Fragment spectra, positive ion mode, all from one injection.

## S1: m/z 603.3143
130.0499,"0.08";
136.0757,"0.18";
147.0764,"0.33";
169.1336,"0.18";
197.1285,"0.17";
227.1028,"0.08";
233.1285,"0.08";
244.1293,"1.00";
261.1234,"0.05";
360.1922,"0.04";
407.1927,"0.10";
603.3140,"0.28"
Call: Likely CC(C)C(N)C(=O)N1CCCC1C(=O)NC(Cc1ccc(O)cc1)C(=O)N1CCCC1C(=O)NC(CCC(N)=O)C(=O)O or a close isomer (C29H42N6O8, [M+H]+). Class: Polypeptides. Elutes at 1.8 min.
Candidates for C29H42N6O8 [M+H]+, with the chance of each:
- CC(C)C(N)C(=O)N1CCCC1C(=O)NC(Cc1ccc(O)cc1)C(=O)N1CCCC1C(=O)NC(CCC(N)=O)C(=O)O, p=78%
- not listed, p=22%
Peak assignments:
- m/z 130.0499 C5H8NO3+
- m/z 136.0757 C8H10NO+
- m/z 147.0764 C5H11N2O3+
- m/z 169.1336 C9H17N2O+
- m/z 197.1285 C10H17N2O2+
- m/z 227.1028 C10H15N2O4+
- m/z 233.1285 C13H17N2O2+
- m/z 244.1293 C10H18N3O4+
- m/z 261.1234 C14H17N2O3+
- m/z 360.1922 C19H26N3O4+
- m/z 407.1927 C19H27N4O6+
- m/z 603.3140 C29H43N6O8+ (precursor)

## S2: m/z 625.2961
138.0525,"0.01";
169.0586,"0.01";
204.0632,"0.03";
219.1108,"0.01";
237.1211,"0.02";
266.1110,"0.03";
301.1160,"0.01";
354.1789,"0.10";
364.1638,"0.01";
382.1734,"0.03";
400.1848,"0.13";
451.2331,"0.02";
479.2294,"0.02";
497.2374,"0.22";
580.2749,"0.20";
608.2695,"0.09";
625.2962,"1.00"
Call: [M+Na]+ of C29H42N6O8; a weak lead is CC(C)C(N)C(=O)N1CCCC1C(=O)NC(Cc1ccc(O)cc1)C(=O)N1CCCC1C(=O)NC(CCC(N)=O)C(=O)O or something close to it. Class: Polypeptides. Elutes at 1.8 min.
Candidates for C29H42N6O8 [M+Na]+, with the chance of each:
- CC(C)C(N)C(=O)N1CCCC1C(=O)NC(Cc1ccc(O)cc1)C(=O)N1CCCC1C(=O)NC(CCC(N)=O)C(=O)O, p=53%
- CC(C)C(NC(=O)C1CCCN1)C(=O)NC(Cc1ccc(O)cc1)C(=O)N1CCCC1C(=O)NC(CCC(N)=O)C(=O)O (in silico), p=3%
- not listed, p=44%
Peak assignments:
- m/z 138.0525 C5H9NNaO2+
- m/z 169.0586 C5H10N2NaO3+
- m/z 204.0632 C9H11NNaO3+
- m/z 219.1108 C10H16N2NaO2+
- m/z 237.1211 C10H18N2NaO3+
- m/z 266.1110 C10H17N3NaO4+
- m/z 301.1160 C14H18N2NaO4+
- m/z 354.1789 C18H25N3NaO3+
- m/z 364.1638 C19H23N3NaO3+
- m/z 400.1848 C19H27N3NaO5+
- m/z 479.2294 C26H31N4O5+
- m/z 497.2374 C24H34N4NaO6+
- m/z 580.2749 C28H39N5NaO7+ (CH3NO lost)
- m/z 608.2695 C29H39N5NaO8+ (NH3 lost)
- m/z 625.2962 C29H42N6NaO8+ (precursor)

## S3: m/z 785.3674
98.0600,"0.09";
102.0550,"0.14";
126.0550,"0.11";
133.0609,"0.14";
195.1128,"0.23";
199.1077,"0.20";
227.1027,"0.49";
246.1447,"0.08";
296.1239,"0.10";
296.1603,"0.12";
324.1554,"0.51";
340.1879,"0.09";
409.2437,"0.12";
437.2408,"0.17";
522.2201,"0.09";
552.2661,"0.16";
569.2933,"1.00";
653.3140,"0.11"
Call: Likely formula C33H52N8O14 ([M+H]+, ion C33H53N8O14+). Elutes at 1.8 min.
Peak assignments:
- m/z 98.0600 C5H8NO+
- m/z 102.0550 C4H8NO2+
- m/z 126.0550 C6H8NO2+
- m/z 133.0609 C4H9N2O3+
- m/z 195.1128 C10H15N2O2+
- m/z 199.1077 C9H15N2O3+
- m/z 227.1027 C10H15N2O4+
- m/z 246.1447 C10H20N3O4+
- m/z 296.1239 C13H18N3O5+
- m/z 296.1603 C14H22N3O4+
- m/z 324.1554 C15H22N3O5+
- m/z 653.3140 C29H45N6O11+

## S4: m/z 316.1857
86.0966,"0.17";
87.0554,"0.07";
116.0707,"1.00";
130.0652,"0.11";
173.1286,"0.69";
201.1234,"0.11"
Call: Likely formula C14H25N3O5 ([M+H]+, ion C14H26N3O5+). Class: Carboxylic acids and derivatives. Elutes at 1.8 min.
Candidates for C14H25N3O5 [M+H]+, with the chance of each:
- Ser-Ile-Pro, CCC(C)C(NC(=O)C(N)CO)C(=O)N1CCCC1C(=O)O, p=22%
- Ser-Leu-Pro, CC(C)CC(NC(=O)C(N)CO)C(=O)N1CCCC1C(=O)O, p=17%
- not listed, p=61%
Peak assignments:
- m/z 86.0966 C5H12N+
- m/z 87.0554 C3H7N2O+
- m/z 116.0707 C5H10NO2+
- m/z 130.0652 C9H8N+
- m/z 173.1286 C8H17N2O2+
- m/z 201.1234 C9H17N2O3+

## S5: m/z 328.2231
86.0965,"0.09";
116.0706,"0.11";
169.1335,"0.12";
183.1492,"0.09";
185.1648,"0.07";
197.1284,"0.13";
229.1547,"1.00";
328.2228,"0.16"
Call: Likely formula C16H29N3O4 ([M+H]+, ion C16H30N3O4+). Elutes at 1.9 min.
Candidates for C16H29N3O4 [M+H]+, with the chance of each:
- Val-Leu-Pro, CC(C)CC(NC(=O)C(N)C(C)C)C(=O)N1CCCC1C(=O)O, p=30%
- Val-Ile-Pro, CCC(C)C(NC(=O)C(N)C(C)C)C(=O)N1CCCC1C(=O)O, p=11%
- Diprotin B, CC(C)CC(NC(=O)C1CCCN1C(=O)C(N)C(C)C)C(=O)O, p=6%
- Leu-Val-Pro, CC(C)CC(N)C(=O)NC(C(=O)N1CCCC1C(=O)O)C(C)C, p=3%
- CCC(C)C(NC(=O)C1CCCN1C(=O)C(N)C(C)C)C(=O)O, p=3%
- not listed, p=47%
Peak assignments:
- m/z 86.0965 C5H12N+
- m/z 116.0706 C5H10NO2+
- m/z 169.1335 C9H17N2O+
- m/z 183.1492 C10H19N2O+
- m/z 185.1648 C10H21N2O+
- m/z 197.1284 C10H17N2O2+
- m/z 229.1547 C11H21N2O3+ (C5H9NO lost)
- m/z 328.2228 C16H30N3O4+ (precursor)

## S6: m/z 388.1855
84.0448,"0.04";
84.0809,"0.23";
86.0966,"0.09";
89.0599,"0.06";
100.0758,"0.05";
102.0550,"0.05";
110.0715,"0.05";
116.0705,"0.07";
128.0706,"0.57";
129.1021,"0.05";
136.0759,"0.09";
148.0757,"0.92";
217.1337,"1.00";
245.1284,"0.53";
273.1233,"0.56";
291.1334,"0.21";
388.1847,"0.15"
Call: Best ion formula, uncertain: C20H26N3O5+. Class: Carboxylic acids and derivatives. Elutes at 1.9 min.
Peak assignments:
- m/z 84.0448 C4H6NO+
- m/z 84.0809 C5H10N+
- m/z 86.0966 C5H12N+
- m/z 100.0758 C5H10NO+
- m/z 102.0550 C4H8NO2+
- m/z 110.0715 C5H8N3+
- m/z 116.0705 C5H10NO2+
- m/z 128.0706 C6H10NO2+
- m/z 129.1021 C6H13N2O+
- m/z 136.0759 C8H10NO+
- m/z 148.0757 C9H10NO+
- m/z 217.1337 C13H17N2O+
- m/z 245.1284 C14H17N2O2+
- m/z 273.1233 C15H17N2O3+
- m/z 291.1334 C15H19N2O4+ (C5H7NO lost)
- m/z 388.1847 C20H26N3O5+ (precursor)

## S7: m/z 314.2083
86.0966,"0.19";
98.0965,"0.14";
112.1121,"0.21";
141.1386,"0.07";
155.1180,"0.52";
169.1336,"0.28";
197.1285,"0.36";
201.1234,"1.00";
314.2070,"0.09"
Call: Likely formula C15H27N3O4 ([M+H]+, ion C15H28N3O4+). Class: Carboxylic acids and derivatives. Elutes at 1.9 min.
Peak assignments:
- m/z 86.0966 C5H12N+
- m/z 98.0965 C6H12N+
- m/z 112.1121 C7H14N+
- m/z 141.1386 C8H17N2+
- m/z 155.1180 C8H15N2O+
- m/z 169.1336 C9H17N2O+
- m/z 197.1285 C10H17N2O2+
- m/z 201.1234 C9H17N2O3+
- m/z 314.2070 C15H28N3O4+ (precursor)

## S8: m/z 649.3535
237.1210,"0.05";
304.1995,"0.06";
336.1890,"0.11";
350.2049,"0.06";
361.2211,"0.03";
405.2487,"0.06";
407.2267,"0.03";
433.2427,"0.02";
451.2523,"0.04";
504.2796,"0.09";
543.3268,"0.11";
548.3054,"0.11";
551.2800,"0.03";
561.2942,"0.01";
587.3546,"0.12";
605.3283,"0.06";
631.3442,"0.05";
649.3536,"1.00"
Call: [M+Na]+ of C29H50N6O9; a weak lead is CCC(C)C(NC(=O)C1CCCN1C(=O)C(N)C(C)C)C(=O)NC(C(=O)N1CCCC1C(=O)NC(C(=O)O)C(C)O)C(C)O or something close to it. Class: Polypeptides. Elutes at 1.9 min.
Candidates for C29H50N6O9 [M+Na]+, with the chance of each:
- CCC(C)C(NC(=O)C1CCCN1C(=O)C(N)C(C)C)C(=O)NC(C(=O)N1CCCC1C(=O)NC(C(=O)O)C(C)O)C(C)O, p=18%
- not listed, p=82%
Peak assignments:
- m/z 237.1210 C10H18N2NaO3+
- m/z 304.1995 C15H27N3NaO2+
- m/z 350.2049 C16H29N3NaO4+
- m/z 504.2796 C23H39N5NaO6+
- m/z 548.3054 C25H43N5NaO7+
- m/z 551.2800 C23H40N6NaO8+ (C6H10O lost)
- m/z 587.3546 C28H48N6NaO6+ (CH2O3 lost)
- m/z 631.3442 C29H48N6NaO8+ (H2O lost)
- m/z 649.3536 C29H50N6NaO9+ (precursor)

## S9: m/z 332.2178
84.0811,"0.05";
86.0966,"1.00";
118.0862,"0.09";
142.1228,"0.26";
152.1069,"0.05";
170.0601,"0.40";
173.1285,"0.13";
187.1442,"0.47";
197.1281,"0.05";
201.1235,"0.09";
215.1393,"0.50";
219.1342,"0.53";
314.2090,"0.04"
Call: [M+H]+ of C15H29N3O5; a weak lead is Ile-Thr-Val, CCC(C)C(N)C(=O)NC(C(=O)NC(C(=O)O)C(C)C)C(C)O or something close to it. Class: Polypeptides. Elutes at 1.9 min.
Candidates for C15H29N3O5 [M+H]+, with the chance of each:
- Ile-Thr-Val, CCC(C)C(N)C(=O)NC(C(=O)NC(C(=O)O)C(C)C)C(C)O, p=41%
- Leu-Thr-Val, CC(C)CC(N)C(=O)NC(C(=O)NC(C(=O)O)C(C)C)C(C)O, p=7%
- not listed, p=52%
Peak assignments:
- m/z 84.0811 C5H10N+
- m/z 86.0966 C5H12N+
- m/z 118.0862 C5H12NO2+
- m/z 142.1228 C8H16NO+
- m/z 152.1069 C9H14NO+
- m/z 170.0601 C11H8NO+
- m/z 173.1285 C8H17N2O2+
- m/z 187.1442 C9H19N2O2+
- m/z 197.1281 C10H17N2O2+
- m/z 201.1235 C9H17N2O3+
- m/z 215.1393 C10H19N2O3+
- m/z 219.1342 C9H19N2O4+

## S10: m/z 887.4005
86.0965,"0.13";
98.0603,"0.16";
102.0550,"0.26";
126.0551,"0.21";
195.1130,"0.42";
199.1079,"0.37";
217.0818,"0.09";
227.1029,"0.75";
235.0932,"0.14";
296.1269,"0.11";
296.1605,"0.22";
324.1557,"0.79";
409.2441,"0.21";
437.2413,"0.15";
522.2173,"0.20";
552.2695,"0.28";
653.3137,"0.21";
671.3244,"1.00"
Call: Best ion formula, uncertain: C37H59N8O17+. Elutes at 1.9 min.
Peak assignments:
- m/z 86.0965 C5H12N+
- m/z 98.0603 C5H8NO+
- m/z 102.0550 C4H8NO2+
- m/z 126.0551 C6H8NO2+
- m/z 195.1130 C10H15N2O2+
- m/z 199.1079 C9H15N2O3+
- m/z 217.0818 C8H13N2O5+
- m/z 227.1029 C10H15N2O4+
- m/z 296.1269 C16H16N4O2+•
- m/z 296.1605 C14H22N3O4+
- m/z 324.1557 C15H22N3O5+
- m/z 437.2413 C22H29N8O2+

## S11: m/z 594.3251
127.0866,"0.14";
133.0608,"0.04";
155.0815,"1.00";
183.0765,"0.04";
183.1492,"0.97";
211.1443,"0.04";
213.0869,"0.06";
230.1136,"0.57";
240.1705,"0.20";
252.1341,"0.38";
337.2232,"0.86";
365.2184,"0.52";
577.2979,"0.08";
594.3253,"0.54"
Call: [M+H]+ of C27H43N7O8; a weak lead is CCC(C)C(NC(=O)C1CCCN1C(=O)CNC(=O)C1CCCN1)C(=O)N1CCCC1C(=O)NC(CC(N)=O)C(=O)O or something close to it. Elutes at 1.9 min.
Candidates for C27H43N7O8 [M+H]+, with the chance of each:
- CCC(C)C(NC(=O)C1CCCN1C(=O)CNC(=O)C1CCCN1)C(=O)N1CCCC1C(=O)NC(CC(N)=O)C(=O)O, p=70%
- CC(C)CC(NC(=O)C1CCCN1C(=O)CNC(=O)C1CCCN1)C(=O)N1CCCC1C(=O)NC(CC(N)=O)C(=O)O (in silico), p=4%
- not listed, p=26%
Peak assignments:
- m/z 127.0866 C6H11N2O+
- m/z 133.0608 C4H9N2O3+
- m/z 155.0815 C7H11N2O2+
- m/z 183.0765 C8H11N2O3+
- m/z 183.1492 C10H19N2O+
- m/z 211.1443 C11H19N2O2+
- m/z 213.0869 C9H13N2O4+
- m/z 230.1136 C9H16N3O4+
- m/z 240.1705 C12H22N3O2+
- m/z 252.1341 C12H18N3O3+
- m/z 577.2979 C27H41N6O8+ (NH3 lost)
- m/z 594.3253 C27H44N7O8+ (precursor)

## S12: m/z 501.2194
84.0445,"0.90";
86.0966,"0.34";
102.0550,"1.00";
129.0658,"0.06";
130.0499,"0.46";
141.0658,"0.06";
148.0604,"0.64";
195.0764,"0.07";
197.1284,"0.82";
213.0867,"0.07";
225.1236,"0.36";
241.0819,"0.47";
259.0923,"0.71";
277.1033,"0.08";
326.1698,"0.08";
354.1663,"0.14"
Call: Likely formula C21H32N4O10 ([M+H]+, ion C21H33N4O10+). Elutes at 1.9 min.
Candidates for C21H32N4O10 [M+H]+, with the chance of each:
- CC(C)CC(NC(=O)C1CCC(=O)N1)C(=O)NC(CCC(=O)O)C(=O)NC(CCC(=O)O)C(=O)O (in silico), p=13%
- CCC(C)C(NC(=O)C1CCC(=O)N1)C(=O)NC(CCC(=O)O)C(=O)NC(CCC(=O)O)C(=O)O (in silico), p=5%
- not listed, p=82%
Peak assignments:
- m/z 84.0445 C4H6NO+
- m/z 86.0966 C5H12N+
- m/z 102.0550 C4H8NO2+
- m/z 129.0658 C5H9N2O2+
- m/z 130.0499 C5H8NO3+
- m/z 141.0658 C6H9N2O2+
- m/z 148.0604 C5H10NO4+
- m/z 195.0764 C9H11N2O3+
- m/z 197.1284 C10H17N2O2+
- m/z 213.0867 C9H13N2O4+
- m/z 225.1236 C11H17N2O3+
- m/z 241.0819 C10H13N2O5+
- m/z 259.0923 C10H15N2O6+
- m/z 277.1033 C10H17N2O7+
- m/z 354.1663 C16H24N3O6+

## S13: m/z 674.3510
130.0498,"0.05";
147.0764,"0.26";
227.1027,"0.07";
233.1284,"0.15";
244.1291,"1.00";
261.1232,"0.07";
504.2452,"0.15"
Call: [M+H]+ of C32H47N7O9; a weak lead is CC(N)C(=O)NC(C(=O)N1CCCC1C(=O)NC(Cc1ccc(O)cc1)C(=O)N1CCCC1C(=O)NC(CCC(N)=O)C(=O)O)C(C)C or something close to it. Elutes at 1.9 min.
Candidates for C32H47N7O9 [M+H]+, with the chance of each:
- CC(N)C(=O)NC(C(=O)N1CCCC1C(=O)NC(Cc1ccc(O)cc1)C(=O)N1CCCC1C(=O)NC(CCC(N)=O)C(=O)O)C(C)C, p=52%
- not listed, p=48%
Peak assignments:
- m/z 130.0498 C5H8NO3+
- m/z 147.0764 C5H11N2O3+
- m/z 227.1027 C10H15N2O4+
- m/z 233.1284 C13H17N2O2+
- m/z 244.1291 C10H18N3O4+
- m/z 261.1232 C14H17N2O3+
- m/z 504.2452 C24H34N5O7+

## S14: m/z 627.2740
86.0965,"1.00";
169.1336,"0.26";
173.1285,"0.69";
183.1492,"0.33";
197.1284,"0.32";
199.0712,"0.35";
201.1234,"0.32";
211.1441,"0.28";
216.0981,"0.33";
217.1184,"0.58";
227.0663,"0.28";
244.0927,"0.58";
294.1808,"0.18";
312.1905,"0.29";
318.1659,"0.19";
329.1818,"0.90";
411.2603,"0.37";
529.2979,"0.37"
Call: Mass differences fit H3PO4 to 529.2979. Low-mass fragments fit 173.1285 C8H17N2O2+, 169.1336 C9H17N2O+, 86.0965 C5H12N+. Often a marker: 86.0965 (leucine or isoleucine immonium); isomers are possible. Elutes at 1.9 min.

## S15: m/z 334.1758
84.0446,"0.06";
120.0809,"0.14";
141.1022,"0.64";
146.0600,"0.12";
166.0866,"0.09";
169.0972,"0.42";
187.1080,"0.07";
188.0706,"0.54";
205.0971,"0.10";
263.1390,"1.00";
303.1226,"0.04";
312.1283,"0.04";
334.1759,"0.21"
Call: Likely Ala-Pro-Phe, CC(N)C(=O)N1CCCC1C(=O)NC(Cc1ccccc1)C(=O)O or a close isomer (C17H23N3O4, [M+H]+). Elutes at 1.9 min.
Candidates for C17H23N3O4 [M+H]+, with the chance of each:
- Ala-Pro-Phe, CC(N)C(=O)N1CCCC1C(=O)NC(Cc1ccccc1)C(=O)O, p=72%
- not listed, p=28%
Peak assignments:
- m/z 84.0446 C4H6NO+
- m/z 120.0809 C8H10N+
- m/z 141.1022 C7H13N2O+
- m/z 146.0600 C9H8NO+
- m/z 166.0866 C9H12NO2+
- m/z 169.0972 C8H13N2O2+
- m/z 187.1080 C8H15N2O3+
- m/z 188.0706 C11H10NO2+
- m/z 205.0971 C11H13N2O2+
- m/z 263.1390 C14H19N2O3+ (C3H5NO lost)
- m/z 334.1759 C17H24N3O4+ (precursor)

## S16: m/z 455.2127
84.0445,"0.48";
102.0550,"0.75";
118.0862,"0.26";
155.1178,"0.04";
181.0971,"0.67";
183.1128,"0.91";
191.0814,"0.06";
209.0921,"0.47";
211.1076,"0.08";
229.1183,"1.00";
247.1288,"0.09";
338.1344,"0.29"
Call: Best ion formula, uncertain: C20H31N4O8+. Elutes at 2.0 min.
Candidates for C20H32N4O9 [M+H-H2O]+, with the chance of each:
- CC(C)C(NC(=O)C(CCC(=O)O)NC(=O)C1CCCN1C(=O)C(N)CCC(=O)O)C(=O)O (in silico), p=12%
- not listed, p=88%
Peak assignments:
- m/z 84.0445 C4H6NO+
- m/z 102.0550 C4H8NO2+
- m/z 118.0862 C5H12NO2+
- m/z 155.1178 C8H15N2O+
- m/z 181.0971 C9H13N2O2+
- m/z 183.1128 C9H15N2O2+
- m/z 191.0814 C10H11N2O2+
- m/z 209.0921 C10H13N2O3+
- m/z 211.1076 C10H15N2O3+
- m/z 229.1183 C10H17N2O4+
- m/z 247.1288 C10H19N2O5+
- m/z 338.1344 C15H20N3O6+

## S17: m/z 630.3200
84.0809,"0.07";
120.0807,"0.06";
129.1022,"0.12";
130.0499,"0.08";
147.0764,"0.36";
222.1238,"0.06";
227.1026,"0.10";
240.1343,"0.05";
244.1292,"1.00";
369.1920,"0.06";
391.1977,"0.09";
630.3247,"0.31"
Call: Low-mass fragments fit 147.0764 C5H11N2O3+, 130.0499 C5H8NO3+, 129.1022 C6H13N2O+, 120.0807 C8H10N+, 84.0809 C5H10N+. Candidate ion formulas, none certain: C24H48N5O14+ 0.10. Elutes at 2.0 min.

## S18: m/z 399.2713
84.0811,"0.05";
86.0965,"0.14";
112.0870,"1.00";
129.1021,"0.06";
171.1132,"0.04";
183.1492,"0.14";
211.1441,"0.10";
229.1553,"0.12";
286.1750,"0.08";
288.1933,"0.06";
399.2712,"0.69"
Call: Best ion formula, uncertain: C18H35N6O4+. Elutes at 2.0 min.
Peak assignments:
- m/z 84.0811 C5H10N+
- m/z 86.0965 C5H12N+
- m/z 112.0870 C5H10N3+
- m/z 129.1021 C6H13N2O+
- m/z 171.1132 C8H15N2O2+
- m/z 183.1492 C10H19N2O+
- m/z 211.1441 C11H19N2O2+
- m/z 229.1553 C11H21N2O3+
- m/z 399.2712 C18H35N6O4+ (precursor)

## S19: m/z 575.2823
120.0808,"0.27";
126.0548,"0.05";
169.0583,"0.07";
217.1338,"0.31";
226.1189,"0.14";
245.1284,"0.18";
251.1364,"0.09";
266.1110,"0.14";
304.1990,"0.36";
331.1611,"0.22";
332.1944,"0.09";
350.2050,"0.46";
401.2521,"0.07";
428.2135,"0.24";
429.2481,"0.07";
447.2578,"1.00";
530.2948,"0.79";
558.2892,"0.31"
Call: Composition C27H39N6O8+; not identified further. Class: Polypeptides. Elutes at 2.0 min.
Peak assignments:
- m/z 120.0808 C8H10N+
- m/z 126.0548 C6H8NO2+
- m/z 217.1338 C13H17N2O+
- m/z 226.1189 C10H16N3O3+
- m/z 245.1284 C14H17N2O2+
- m/z 304.1990 C12H26N5O4+
- m/z 331.1611 C13H23N4O6+
- m/z 428.2135 C18H30N5O7+

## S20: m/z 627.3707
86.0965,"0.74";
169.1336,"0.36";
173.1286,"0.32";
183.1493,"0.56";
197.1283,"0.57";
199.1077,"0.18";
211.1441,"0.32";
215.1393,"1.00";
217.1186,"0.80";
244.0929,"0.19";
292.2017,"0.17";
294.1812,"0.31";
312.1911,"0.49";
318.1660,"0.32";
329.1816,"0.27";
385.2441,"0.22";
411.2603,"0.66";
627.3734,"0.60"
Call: [M+H]+ of C29H50N6O9; a weak lead is CCC(C)C(NC(=O)C1CCCN1C(=O)C(N)C(C)C)C(=O)NC(C(=O)N1CCCC1C(=O)NC(C(=O)O)C(C)O)C(C)O or something close to it. Class: Polypeptides. Elutes at 2.0 min.
Candidates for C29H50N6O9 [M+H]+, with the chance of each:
- CCC(C)C(NC(=O)C1CCCN1C(=O)C(N)C(C)C)C(=O)NC(C(=O)N1CCCC1C(=O)NC(C(=O)O)C(C)O)C(C)O, p=26%
- CC(C)CC(NC(=O)C1CCCN1C(=O)C(N)C(C)C)C(=O)NC(C(=O)N1CCCC1C(=O)NC(C(=O)O)C(C)O)C(C)O (in silico), p=6%
- not listed, p=68%
Peak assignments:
- m/z 86.0965 C5H12N+
- m/z 169.1336 C9H17N2O+
- m/z 173.1286 C8H17N2O2+
- m/z 183.1493 C10H19N2O+
- m/z 197.1283 C10H17N2O2+
- m/z 199.1077 C9H15N2O3+
- m/z 211.1441 C11H19N2O2+
- m/z 215.1393 C10H19N2O3+
- m/z 217.1186 C9H17N2O4+
- m/z 244.0929 C9H14N3O5+
- m/z 292.2017 C16H26N3O2+
- m/z 294.1812 C15H24N3O3+
- m/z 312.1911 C15H26N3O4+
- m/z 318.1660 C13H24N3O6+
- m/z 627.3734 C29H51N6O9+ (precursor)

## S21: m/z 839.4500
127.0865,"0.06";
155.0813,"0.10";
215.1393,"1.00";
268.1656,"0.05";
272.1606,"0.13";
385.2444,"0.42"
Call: Low-mass fragments fit 155.0813 C7H11N2O2+, 127.0865 C6H11N2O+. Elutes at 2.0 min.

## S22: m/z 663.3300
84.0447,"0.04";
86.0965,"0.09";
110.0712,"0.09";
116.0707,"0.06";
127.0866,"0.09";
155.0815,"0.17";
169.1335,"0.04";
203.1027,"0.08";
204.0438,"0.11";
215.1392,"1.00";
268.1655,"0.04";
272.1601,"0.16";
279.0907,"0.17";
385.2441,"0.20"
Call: Low-mass fragments fit 155.0815 C7H11N2O2+, 127.0866 C6H11N2O+, 116.0707 C5H10NO2+, 110.0712 C5H8N3+, 86.0965 C5H12N+. Elutes at 2.0 min.

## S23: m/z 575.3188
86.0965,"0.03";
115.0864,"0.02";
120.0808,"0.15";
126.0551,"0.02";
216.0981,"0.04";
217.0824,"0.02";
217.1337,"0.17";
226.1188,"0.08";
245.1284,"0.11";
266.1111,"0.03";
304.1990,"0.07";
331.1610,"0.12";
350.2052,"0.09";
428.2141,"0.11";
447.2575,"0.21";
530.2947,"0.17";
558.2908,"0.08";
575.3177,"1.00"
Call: Likely formula C26H44N6O7 ([M+Na]+, ion C26H44N6NaO7+). Elutes at 2.0 min.
Candidates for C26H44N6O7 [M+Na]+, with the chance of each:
- CC(C)CC(N)C(=O)N1CCCC1C(=O)NC(C(=O)N1CCCC1C(=O)NC(CCC(N)=O)C(=O)O)C(C)C, p=21%
- CCC(C)C(N)C(=O)N1CCCC1C(=O)NC(C(=O)N1CCCC1C(=O)NC(CCC(N)=O)C(=O)O)C(C)C (in silico), p=3%
- not listed, p=76%
Peak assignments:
- m/z 86.0965 C5H12N+
- m/z 115.0864 C5H11N2O+
- m/z 120.0808 C8H10N+
- m/z 126.0551 C6H8NO2+
- m/z 216.0981 C8H14N3O4+
- m/z 217.1337 C13H17N2O+
- m/z 226.1188 C10H16N3O3+
- m/z 245.1284 C14H17N2O2+
- m/z 266.1111 C10H17N3NaO4+
- m/z 331.1610 C13H23N4O6+
- m/z 350.2052 C16H29N3NaO4+
- m/z 428.2141 C18H30N5O7+
- m/z 530.2947 C25H41N5NaO6+ (CH3NO lost)
- m/z 558.2908 C26H41N5NaO7+ (NH3 lost)
- m/z 575.3177 C26H44N6NaO7+ (precursor)

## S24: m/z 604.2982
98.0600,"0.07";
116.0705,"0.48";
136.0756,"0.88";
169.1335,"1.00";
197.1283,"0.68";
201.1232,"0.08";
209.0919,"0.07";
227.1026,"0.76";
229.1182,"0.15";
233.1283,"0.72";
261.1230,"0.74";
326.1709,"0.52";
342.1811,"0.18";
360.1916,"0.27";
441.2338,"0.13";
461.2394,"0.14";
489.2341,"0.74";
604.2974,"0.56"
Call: Likely beta-casochemotide-1, CC(C)C(NC(=O)C1CCCN1C(=O)C(N)Cc1ccc(O)cc1)C(=O)NC(CCC(=O)O)C(=O)N1CCCC1C(=O)O or a close isomer (C29H41N5O9, [M+H]+). Elutes at 2.0 min.
Candidates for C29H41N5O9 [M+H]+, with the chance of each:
- beta-casochemotide-1, CC(C)C(NC(=O)C1CCCN1C(=O)C(N)Cc1ccc(O)cc1)C(=O)NC(CCC(=O)O)C(=O)N1CCCC1C(=O)O, p=79%
- not listed, p=21%
Peak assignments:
- m/z 98.0600 C5H8NO+
- m/z 116.0705 C5H10NO2+
- m/z 136.0756 C8H10NO+
- m/z 169.1335 C9H17N2O+
- m/z 197.1283 C10H17N2O2+
- m/z 201.1232 C9H17N2O3+
- m/z 209.0919 C10H13N2O3+
- m/z 227.1026 C10H15N2O4+
- m/z 229.1182 C10H17N2O4+
- m/z 233.1283 C13H17N2O2+
- m/z 261.1230 C14H17N2O3+
- m/z 326.1709 C15H24N3O5+
- m/z 342.1811 C19H24N3O3+
- m/z 360.1916 C19H26N3O4+
- m/z 441.2338 C20H33N4O7+
- m/z 461.2394 C23H33N4O6+
- m/z 489.2341 C24H33N4O7+
- m/z 604.2974 C29H42N5O9+ (precursor)

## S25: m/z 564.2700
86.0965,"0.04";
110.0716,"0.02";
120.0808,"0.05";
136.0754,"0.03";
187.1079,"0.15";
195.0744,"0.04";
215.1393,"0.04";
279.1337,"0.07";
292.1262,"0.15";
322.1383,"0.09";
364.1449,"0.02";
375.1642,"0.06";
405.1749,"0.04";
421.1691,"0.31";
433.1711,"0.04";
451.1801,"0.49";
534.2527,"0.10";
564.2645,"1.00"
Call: Low-mass fragments fit 136.0754 C8H10NO+, 120.0808 C8H10N+, 86.0965 C5H12N+. Elutes at 2.0 min.

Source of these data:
Organism: Bacillus
MS platform: Q Exactive
Study design: Bacillus strain 6639 was grown on solid medium at two temperatures, 30 C and 37 C, to compare its metabolite profiles. Uninoculated medium runs serve as controls.
Medium: M solid medium
Strain: 6639
Setting: 37 C incubation
Data set: Bacillus 6639
Tags: Bacillus 6639
